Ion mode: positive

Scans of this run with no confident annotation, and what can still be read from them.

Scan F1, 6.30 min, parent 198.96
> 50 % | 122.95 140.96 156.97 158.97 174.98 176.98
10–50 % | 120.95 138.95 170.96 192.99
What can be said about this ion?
Likely inorganic or metal-containing ion. Confidence 0.80.

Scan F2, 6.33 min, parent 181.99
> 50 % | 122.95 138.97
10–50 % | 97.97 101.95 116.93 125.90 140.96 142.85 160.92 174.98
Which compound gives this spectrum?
Likely inorganic or metal-containing ion. Confidence 0.65.

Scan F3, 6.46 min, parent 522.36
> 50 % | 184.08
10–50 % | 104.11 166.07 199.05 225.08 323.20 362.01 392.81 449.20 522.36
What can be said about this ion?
Ion formula probably C26H53NO7P+. Likely class: Glycerophospholipids. Confidence 0.64.

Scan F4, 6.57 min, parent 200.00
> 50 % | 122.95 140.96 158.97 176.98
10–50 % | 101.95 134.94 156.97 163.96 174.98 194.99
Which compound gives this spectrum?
Likely inorganic or metal-containing ion. Confidence 0.65.

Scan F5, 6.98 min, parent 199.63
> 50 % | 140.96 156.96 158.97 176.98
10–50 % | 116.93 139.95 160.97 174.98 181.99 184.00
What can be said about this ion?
Likely inorganic or metal-containing ion. Confidence 0.65.

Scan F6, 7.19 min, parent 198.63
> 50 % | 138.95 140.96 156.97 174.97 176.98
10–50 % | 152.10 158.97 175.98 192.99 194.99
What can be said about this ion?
Likely inorganic or metal-containing ion. Confidence 0.65.

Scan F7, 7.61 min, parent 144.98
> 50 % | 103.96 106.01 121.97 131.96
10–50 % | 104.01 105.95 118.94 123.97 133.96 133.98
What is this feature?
Ion formula probably C5H2N2NaS+. This spectrum alone may not be enough to confirm it.

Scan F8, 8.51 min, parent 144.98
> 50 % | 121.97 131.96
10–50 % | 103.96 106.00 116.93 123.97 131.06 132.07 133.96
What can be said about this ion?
Ion formula probably C5H2N2NaS+.

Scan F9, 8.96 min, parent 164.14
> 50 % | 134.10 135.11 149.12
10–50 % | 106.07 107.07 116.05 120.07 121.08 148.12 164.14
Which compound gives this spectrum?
The ion is C11H18N+. A better scan would help confirm this.

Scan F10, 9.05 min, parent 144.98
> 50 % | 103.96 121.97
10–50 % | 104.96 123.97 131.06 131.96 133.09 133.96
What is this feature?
Likely inorganic or metal-containing ion. Confidence 0.80.

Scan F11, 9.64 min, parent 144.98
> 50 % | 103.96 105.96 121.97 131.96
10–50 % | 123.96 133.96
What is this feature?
Likely inorganic or metal-containing ion. Confidence 0.80.

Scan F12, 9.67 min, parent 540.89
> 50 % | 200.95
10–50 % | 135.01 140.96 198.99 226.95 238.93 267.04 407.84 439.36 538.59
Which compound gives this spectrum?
Likely inorganic or metal-containing ion. Confidence 0.65.

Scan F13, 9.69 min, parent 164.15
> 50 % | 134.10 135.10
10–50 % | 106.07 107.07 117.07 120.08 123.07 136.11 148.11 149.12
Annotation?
The ion is C11H18N+. A better scan would help confirm this.

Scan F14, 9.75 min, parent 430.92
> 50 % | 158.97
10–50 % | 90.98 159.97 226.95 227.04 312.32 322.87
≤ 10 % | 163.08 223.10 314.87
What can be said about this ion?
Likely inorganic or metal-containing ion. Confidence 0.80.

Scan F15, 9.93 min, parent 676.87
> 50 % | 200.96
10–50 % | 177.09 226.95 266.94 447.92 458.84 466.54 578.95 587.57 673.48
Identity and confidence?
Likely inorganic or metal-containing ion. Confidence 0.65.

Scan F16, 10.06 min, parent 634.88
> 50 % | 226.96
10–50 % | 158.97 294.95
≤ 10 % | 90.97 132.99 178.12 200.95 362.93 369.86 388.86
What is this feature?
Likely inorganic or metal-containing ion. Confidence 0.65.

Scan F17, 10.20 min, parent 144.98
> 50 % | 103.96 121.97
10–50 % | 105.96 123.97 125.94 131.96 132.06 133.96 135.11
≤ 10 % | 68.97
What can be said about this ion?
Likely inorganic or metal-containing ion. Confidence 0.80.

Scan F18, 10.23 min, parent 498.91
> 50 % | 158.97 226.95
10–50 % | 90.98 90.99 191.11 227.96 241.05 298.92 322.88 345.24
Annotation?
Likely inorganic or metal-containing ion. A better scan would help confirm this. Confidence 0.71.

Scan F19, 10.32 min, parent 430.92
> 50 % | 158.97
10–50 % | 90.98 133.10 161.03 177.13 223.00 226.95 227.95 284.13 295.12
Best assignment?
Likely inorganic or metal-containing ion. A better scan would help confirm this. Confidence 0.67.

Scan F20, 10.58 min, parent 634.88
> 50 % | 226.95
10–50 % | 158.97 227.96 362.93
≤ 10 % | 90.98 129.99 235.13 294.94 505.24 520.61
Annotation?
Likely inorganic or metal-containing ion. Confidence 0.65.

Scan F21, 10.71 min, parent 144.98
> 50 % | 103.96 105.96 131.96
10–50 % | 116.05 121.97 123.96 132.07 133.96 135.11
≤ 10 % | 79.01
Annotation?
Likely inorganic or metal-containing ion. Confidence 0.80.

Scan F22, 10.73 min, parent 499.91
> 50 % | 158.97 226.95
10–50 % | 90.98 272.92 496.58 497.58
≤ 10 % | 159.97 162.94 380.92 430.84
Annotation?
Likely inorganic or metal-containing ion. Confidence 0.65.

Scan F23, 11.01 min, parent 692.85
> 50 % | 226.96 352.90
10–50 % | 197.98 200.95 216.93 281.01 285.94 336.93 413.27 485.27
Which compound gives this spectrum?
Likely inorganic or metal-containing ion. Confidence 0.65.

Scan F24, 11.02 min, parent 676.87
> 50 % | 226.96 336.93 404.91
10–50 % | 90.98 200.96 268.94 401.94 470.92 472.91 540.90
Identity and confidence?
Likely inorganic or metal-containing ion. Confidence 0.65.

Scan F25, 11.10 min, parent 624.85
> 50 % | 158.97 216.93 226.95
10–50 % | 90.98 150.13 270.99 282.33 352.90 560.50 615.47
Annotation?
Likely inorganic or metal-containing ion. Confidence 0.65.

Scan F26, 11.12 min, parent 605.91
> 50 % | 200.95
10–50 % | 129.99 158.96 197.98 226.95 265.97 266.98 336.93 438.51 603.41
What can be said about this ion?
Likely inorganic or metal-containing ion. Confidence 0.65.

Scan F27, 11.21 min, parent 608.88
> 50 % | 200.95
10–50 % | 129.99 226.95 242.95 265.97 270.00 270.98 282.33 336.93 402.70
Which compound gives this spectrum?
Likely inorganic or metal-containing ion. Confidence 0.65.

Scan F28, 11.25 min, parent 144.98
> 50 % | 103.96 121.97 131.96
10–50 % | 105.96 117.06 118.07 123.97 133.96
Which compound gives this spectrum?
Likely inorganic or metal-containing ion. Confidence 0.80.

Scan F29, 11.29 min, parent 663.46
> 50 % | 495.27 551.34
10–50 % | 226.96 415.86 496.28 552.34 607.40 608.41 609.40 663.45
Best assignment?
Ion formula probably C42H64O4P+. A better scan would help confirm this.

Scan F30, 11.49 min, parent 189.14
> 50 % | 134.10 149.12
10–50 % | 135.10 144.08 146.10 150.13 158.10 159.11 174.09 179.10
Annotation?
The ion is C12H17N2+. A better scan would help confirm this.

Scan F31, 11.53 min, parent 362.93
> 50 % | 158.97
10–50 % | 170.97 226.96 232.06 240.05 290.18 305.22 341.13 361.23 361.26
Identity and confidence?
Likely inorganic or metal-containing ion. A better scan would help confirm this. Confidence 0.74.

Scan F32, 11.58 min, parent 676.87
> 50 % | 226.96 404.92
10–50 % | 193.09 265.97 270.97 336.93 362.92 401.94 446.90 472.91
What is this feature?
Likely inorganic or metal-containing ion. Confidence 0.65.

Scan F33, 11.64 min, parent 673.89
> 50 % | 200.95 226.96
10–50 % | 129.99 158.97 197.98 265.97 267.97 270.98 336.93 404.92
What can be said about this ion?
Likely inorganic or metal-containing ion. Confidence 0.65.

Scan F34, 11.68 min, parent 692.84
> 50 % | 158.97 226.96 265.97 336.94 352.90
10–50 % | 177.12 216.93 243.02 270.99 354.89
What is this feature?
Likely inorganic or metal-containing ion. Confidence 0.65.
